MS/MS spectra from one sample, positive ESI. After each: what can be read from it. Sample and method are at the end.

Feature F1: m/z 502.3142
96.0872|115
119.0849|369 = C9H11+
121.0279|999 = C7H5O2+
126.0419|113
130.9329|119
181.0689|115 = C6H13O6+
201.9207|114
230.9910|119
234.7706|107
245.1789|157
264.2663|238 = C18H34N+
303.1001|131
333.7693|120
372.7532|107
409.1054|423
410.8645|117
Assignment: Tentative composition C29H44NO6+. Elutes at 12.0 min.

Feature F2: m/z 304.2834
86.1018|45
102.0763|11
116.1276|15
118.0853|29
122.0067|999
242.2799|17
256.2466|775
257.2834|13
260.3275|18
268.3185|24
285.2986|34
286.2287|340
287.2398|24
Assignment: Ion formula C17H38NO3+; adduct and structure open. A better scan would help confirm this. Some main peaks are unassigned, so the spectrum may be mixed. Elutes at 13.8 min.

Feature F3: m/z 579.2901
95.0852|410 = C7H11+
96.0105|169
97.1014|238 = C7H13+
109.1010|356 = C8H13+
121.0644|999 = C8H9O+
121.1002|332 = C9H13+
133.0852|488
135.0797|222 = C9H11O+
146.0993|204
165.0899|274 = C10H13O2+
169.0130|198 = C7H5O5+
226.0411|165
261.1443|328 = C14H22NaO3+
301.1391|438 = C16H22NaO4+
324.2147|460
325.2182|400
423.9715|181
473.2219|188
520.9161|312
529.2986|157
536.6888|170
564.7218|186
Assignment: Tentative composition C32H44NaO8+. Elutes at 14.2 min.

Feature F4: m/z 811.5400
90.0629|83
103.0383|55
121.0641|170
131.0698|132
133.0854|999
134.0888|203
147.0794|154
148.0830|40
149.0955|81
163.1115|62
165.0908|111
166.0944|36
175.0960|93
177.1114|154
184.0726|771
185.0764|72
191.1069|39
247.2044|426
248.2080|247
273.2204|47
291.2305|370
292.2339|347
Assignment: Low-mass fragments fit 165.0908 C10H13O2+, 163.1115 C11H15O+, 149.0955 C10H13O+, 133.0854 C6H13O3+, 131.0698 C6H11O3+, 103.0383 C4H7O3+. No confident formula. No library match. Elutes at 14.1 min.

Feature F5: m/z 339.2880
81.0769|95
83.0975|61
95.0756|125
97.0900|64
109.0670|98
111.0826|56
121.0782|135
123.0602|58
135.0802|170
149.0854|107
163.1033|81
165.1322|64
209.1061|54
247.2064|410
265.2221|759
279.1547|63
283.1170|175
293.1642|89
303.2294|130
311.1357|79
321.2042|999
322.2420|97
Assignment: Ion formula C21H39O3+; adduct and structure open. A better scan would help confirm this. Some main peaks are unassigned, so the spectrum may be mixed. Elutes at 12.3 min.

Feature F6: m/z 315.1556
95.0854|132 = C7H11+
105.0332|404 = C7H5O+
109.1009|119 = C8H13+
133.0643|603 = C9H9O+
145.1006|152 = C11H13+
147.0798|265 = C10H11O+
161.0955|128 = C11H13O+
165.0654|492
187.1112|457 = C13H15O+
199.1109|121 = C14H15O+
213.1266|151 = C15H17O+
233.1507|173 = C13H22NaO2+ loss of C4H2O2
245.1500|134 = C14H22NaO2+ loss of C3H2O2
251.1788|266
255.1369|114 = C17H19O2+ loss of H5NaO2
259.0928|426 = C13H16NaO4+ loss of C4H8
259.1101|289
269.1893|876
279.1735|255
287.1613|177 = C16H24NaO3+ loss of CO
297.1303|155
297.1842|999
Assignment: Tentative composition C17H24NaO4+. This ion alone may not settle the call. Elutes at 12.4 min.

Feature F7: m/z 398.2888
119.0850|999 = C9H11+
120.0884|530
133.0645|238 = C9H9O+
134.0672|87
213.0544|34
276.7847|37
Assignment: Tentative composition C22H40NO5+. A better scan would help confirm this. Elutes at 12.1 min.

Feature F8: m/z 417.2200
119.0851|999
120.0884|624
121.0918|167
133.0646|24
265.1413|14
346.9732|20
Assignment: Low-mass fragments fit 119.0851 C9H11+. Ranked ion formulas (unconfirmed): C19H33N2O8+ (score 0.09, explains 79%). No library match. Elutes at 12.0 min.

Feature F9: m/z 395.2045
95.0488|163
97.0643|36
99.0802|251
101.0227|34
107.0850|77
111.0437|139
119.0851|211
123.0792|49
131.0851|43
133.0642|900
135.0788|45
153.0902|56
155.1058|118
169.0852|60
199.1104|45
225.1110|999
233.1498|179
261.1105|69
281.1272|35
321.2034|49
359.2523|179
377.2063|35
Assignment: Ranked ion formulas (unconfirmed): C21H31O7+ (score 0.73, explains 83%). Top candidate: [M+H]+ of C21H30O7. If C21H31O7+: fragments: 321.2034 C19H29O4+, 261.1105 C15H17O4+, 225.1110 C12H17O4+, 199.1104 C14H15O+, 169.0852 C9H13O3+, 155.1058 C9H15O2+, 153.0902 C9H13O2+, 133.0642 C9H9O+, 131.0851 C10H11+, 123.0792 C8H11O+, 119.0851 C9H11+, 111.0437 C6H7O2+, 107.0850 C8H11+, 99.0802 C6H11O+, 95.0488 C6H7O+. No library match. Elutes at 12.2 min.

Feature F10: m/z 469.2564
101.0595|20
107.0487|60 = C7H7O+
111.0436|79 = C6H7O2+
119.0850|518 = C9H11+
129.0543|25
133.0642|112 = C9H9O+
135.0798|969 = C9H11O+
147.0823|14
149.0226|24
149.0948|15
173.0956|41 = C12H13O+
201.0918|13
218.9163|13
221.1504|41
226.1783|22
233.1500|53
267.1366|625 = C18H19O2+
305.1527|14
319.1125|29
321.1293|999
427.1180|16
433.3158|15
Assignment: Tentative composition C28H37O6+. A better scan would help confirm this. Elutes at 12.1 min.

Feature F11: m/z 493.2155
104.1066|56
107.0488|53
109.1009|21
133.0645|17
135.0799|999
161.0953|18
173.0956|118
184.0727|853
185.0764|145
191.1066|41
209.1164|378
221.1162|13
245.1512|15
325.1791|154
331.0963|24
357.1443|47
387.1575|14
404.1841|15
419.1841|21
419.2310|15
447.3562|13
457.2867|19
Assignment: Low-mass fragments fit 135.0799 C9H11O+, 107.0488 C7H7O+, 104.1066 C5H14NO+. Ranked ion formulas (unconfirmed): C24H33N2O9+ (score 0.46, explains 87%). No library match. Elutes at 13.5 min.

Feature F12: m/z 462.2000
97.0279|23
119.0850|999 = C9H11+
120.0883|545
121.0912|146
133.0642|368 = C9H9O+
134.0675|233
135.0795|115 = C9H11O+
136.0828|54
150.0670|66
151.0681|28
151.0756|22
185.0952|27
221.1514|20
249.1445|29
250.1483|20
347.2541|154
348.2570|82
391.2795|622
392.2829|423
415.3176|35
416.3200|34
444.0238|37
Assignment: Tentative composition C26H28N3O5+. A better scan would help confirm this. Elutes at 12.9 min.

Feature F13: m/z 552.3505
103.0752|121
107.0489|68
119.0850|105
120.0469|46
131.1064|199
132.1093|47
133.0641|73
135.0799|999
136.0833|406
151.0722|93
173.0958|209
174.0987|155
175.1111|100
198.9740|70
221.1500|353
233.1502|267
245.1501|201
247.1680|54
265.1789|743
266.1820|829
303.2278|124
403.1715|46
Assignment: Low-mass fragments fit 135.0799 C9H11O+, 131.1064 C7H15O2+, 119.0850 C9H11+, 107.0489 C7H7O+, 103.0752 C5H11O2+. No confident formula. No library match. Elutes at 11.8 min.

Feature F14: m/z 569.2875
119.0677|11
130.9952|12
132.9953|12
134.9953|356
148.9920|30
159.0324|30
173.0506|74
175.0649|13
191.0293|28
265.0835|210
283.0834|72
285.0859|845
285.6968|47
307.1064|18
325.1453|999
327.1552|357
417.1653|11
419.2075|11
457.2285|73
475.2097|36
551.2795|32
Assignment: Tentative composition C36H41O6+. A better scan would help confirm this. Some main peaks are unassigned, so the spectrum may be mixed. Elutes at 12.7 min.

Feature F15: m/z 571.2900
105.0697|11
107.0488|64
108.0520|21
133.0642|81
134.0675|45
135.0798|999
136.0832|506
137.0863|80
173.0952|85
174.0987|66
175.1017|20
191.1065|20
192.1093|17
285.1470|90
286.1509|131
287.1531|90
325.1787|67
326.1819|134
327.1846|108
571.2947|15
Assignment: Low-mass fragments fit 135.0798 C9H11O+, 107.0488 C7H7O+. No confident formula. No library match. Elutes at 12.8 min.

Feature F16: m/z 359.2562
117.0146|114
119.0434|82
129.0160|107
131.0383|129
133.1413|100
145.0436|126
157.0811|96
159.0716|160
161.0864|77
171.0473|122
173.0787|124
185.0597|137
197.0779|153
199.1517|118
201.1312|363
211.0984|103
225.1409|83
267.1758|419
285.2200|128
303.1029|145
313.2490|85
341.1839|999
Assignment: Tentative composition C23H35O3+. Some main peaks are unassigned, so the spectrum may be mixed. Elutes at 13.9 min.

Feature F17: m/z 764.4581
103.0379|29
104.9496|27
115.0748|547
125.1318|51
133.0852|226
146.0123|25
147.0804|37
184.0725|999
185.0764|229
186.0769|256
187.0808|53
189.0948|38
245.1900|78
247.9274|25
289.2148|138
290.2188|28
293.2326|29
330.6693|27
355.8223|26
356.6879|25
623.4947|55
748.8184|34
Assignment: Low-mass fragments fit 125.1318 C9H17+, 115.0748 C6H11O2+. No confident formula. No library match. Elutes at 13.8 min.

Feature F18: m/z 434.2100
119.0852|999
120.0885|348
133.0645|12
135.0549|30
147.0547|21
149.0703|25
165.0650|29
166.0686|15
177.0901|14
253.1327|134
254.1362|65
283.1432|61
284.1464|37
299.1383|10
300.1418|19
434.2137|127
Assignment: Low-mass fragments fit 119.0852 C9H11+. Ranked ion formulas (unconfirmed): C18H32N3O9+ (score 0.12, explains 97%). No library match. Elutes at 12.1 min.

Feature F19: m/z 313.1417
91.0540|999 = C7H7+
95.0854|31
115.0749|29
147.1163|109 = C11H15+
149.0228|656 = C8H5O3+
169.1021|28
171.1161|22
173.1320|88 = C13H17+
185.0961|21
185.1320|29
197.1312|23
211.1474|104 = C16H19+
225.1629|136 = C17H21+ loss of C2O4
253.1573|32
257.0811|24
257.1310|50
267.1737|44
267.2098|380
277.1968|31
284.9743|20
295.1684|104
295.2050|86
Assignment: Likely Benzyl butyl phthalate, CCCCOC(=O)c1ccccc1C(=O)OCc1ccccc1 or a close isomer (C19H20O4, [M+H]+). Class: Benzene and substituted derivatives. Elutes at 13.4 min.
Possible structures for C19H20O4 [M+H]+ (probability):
- 0.72 Benzyl butyl phthalate, CCCCOC(=O)c1ccccc1C(=O)OCc1ccccc1
- 0.28 none of these

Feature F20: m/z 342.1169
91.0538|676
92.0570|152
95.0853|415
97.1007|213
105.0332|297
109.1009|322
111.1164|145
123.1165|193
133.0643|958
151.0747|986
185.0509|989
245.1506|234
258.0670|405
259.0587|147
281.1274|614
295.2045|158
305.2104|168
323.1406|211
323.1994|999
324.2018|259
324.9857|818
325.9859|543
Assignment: Low-mass fragments fit 123.1165 C9H15+, 111.1164 C8H15+, 109.1009 C8H13+, 97.1007 C7H13+, 95.0853 C7H11+, 91.0538 C7H7+. No confident formula. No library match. Elutes at 12.4 min.

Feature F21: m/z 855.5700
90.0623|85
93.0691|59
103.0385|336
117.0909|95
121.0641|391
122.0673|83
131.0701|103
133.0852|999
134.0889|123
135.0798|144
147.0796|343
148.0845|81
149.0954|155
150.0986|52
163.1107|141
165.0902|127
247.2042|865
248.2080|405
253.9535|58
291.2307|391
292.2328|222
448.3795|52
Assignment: Low-mass fragments fit 149.0954 C10H13O+, 135.0798 C9H11O+, 133.0852 C6H13O3+, 131.0701 C6H11O3+, 117.0909 C6H13O2+, 103.0385 C4H7O3+, 93.0691 C7H9+. No confident formula. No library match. Elutes at 13.9 min.

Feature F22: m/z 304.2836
102.0546|7
118.0858|18 = C5H12NO2+
120.0649|6
122.0807|232 = C4H12NO3+
191.0694|10
247.1322|9
256.2625|65 = C16H34NO+ loss of CH4O2
286.2729|19 = C17H36NO2+ loss of H2O
304.2835|999 = C17H38NO3+ precursor
Assignment: Tentatively N,N-bis(2-hydroxyethyl)tridecan-1-amine oxide, CCCCCCCCCCCCC[N+]([O-])(CCO)CCO or a related isomer (C17H37NO3, [M+H]+). Class: Organonitrogen compounds. Elutes at 12.7 min.
Possible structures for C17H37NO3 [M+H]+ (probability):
- 0.69 N,N-bis(2-hydroxyethyl)tridecan-1-amine oxide, CCCCCCCCCCCCC[N+]([O-])(CCO)CCO
- 0.31 none of these

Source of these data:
Sample origin: Homo sapiens
Mass spectrometer: LTQ Orbitrap Velos
Preparation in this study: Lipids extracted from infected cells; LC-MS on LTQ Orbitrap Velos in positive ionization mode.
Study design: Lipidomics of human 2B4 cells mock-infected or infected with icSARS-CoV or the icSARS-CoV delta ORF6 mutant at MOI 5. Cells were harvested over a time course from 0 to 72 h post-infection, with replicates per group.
Strain: 2B4
Method: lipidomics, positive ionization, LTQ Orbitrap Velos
Time: 60 h post-infection
Dose: MOI 5
Material: cells
Treatment: mock infection
Project: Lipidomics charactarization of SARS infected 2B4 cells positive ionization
